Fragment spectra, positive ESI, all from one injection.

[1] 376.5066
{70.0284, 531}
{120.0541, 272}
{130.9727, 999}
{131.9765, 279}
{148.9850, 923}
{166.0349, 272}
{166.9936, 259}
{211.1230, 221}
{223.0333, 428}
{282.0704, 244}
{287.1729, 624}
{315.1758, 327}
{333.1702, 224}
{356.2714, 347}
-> Reads as inorganic or metal-containing ion. This scan alone may not settle the call. Elutes at 259 s.

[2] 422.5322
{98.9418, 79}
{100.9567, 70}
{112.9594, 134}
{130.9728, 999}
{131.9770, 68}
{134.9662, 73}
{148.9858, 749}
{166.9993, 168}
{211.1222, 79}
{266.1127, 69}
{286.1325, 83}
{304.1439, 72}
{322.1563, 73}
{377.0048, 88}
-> Reads as inorganic or metal-containing ion. Elutes at 266 s.

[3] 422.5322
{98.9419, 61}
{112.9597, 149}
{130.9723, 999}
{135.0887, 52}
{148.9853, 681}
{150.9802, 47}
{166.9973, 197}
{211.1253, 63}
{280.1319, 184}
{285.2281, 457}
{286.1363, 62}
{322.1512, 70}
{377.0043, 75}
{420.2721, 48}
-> Reads as inorganic or metal-containing ion. This scan alone may not settle the call. Elutes at 268 s.

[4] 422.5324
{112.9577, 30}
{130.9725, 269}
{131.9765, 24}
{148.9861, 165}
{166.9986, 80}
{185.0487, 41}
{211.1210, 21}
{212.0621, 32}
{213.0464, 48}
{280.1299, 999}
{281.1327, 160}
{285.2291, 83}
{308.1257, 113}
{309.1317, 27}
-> Reads as inorganic or metal-containing ion. This scan alone may not settle the call. Elutes at 269 s.

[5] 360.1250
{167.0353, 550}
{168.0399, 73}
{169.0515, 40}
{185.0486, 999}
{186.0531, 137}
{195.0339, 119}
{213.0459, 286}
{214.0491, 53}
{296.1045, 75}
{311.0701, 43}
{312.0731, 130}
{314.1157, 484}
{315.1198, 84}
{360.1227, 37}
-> No formula scored well. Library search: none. Elutes at 275 s.

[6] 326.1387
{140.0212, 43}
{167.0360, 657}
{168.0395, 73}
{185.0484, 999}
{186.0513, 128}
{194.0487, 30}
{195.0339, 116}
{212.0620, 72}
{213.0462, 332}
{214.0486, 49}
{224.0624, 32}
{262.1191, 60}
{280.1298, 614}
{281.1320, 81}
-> Likely formula C19H19NO4 ([M+H]+, ion C19H20NO4+). Elutes at 278 s.

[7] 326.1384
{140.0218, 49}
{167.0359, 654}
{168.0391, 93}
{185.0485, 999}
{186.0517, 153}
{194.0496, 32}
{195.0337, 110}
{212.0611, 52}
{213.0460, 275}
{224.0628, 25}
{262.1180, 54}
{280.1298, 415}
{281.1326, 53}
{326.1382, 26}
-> Likely formula C19H19NO4 ([M+H]+, ion C19H20NO4+). Elutes at 280 s.

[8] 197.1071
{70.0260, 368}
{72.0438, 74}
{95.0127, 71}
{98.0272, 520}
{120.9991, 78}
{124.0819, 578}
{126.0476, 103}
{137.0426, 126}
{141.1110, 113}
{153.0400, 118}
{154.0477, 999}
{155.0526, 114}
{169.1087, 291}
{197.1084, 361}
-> No formula scored well. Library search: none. Elutes at 280 s.

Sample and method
Source given for the study: Skin microbe isolates
Mass spectrometer: impact HD
Preparation in this study: Cultures in TSB extracted by SPE Oasis HLB 96-well plate, eluted with 100% MeOH, resuspended in 80% MeOH with 1 uM amitriptyline. UPLC Kinetex C18 column, Bruker Maxis Impact Q-TOF, ESI positive mode.
Extract: SPE HLB, 100% MeOH elution
Material: culture extract of skin isolate
Setting: human skin isolate
Medium: TSB
Data set: Human Skin Microbiome Isolates
MassIVE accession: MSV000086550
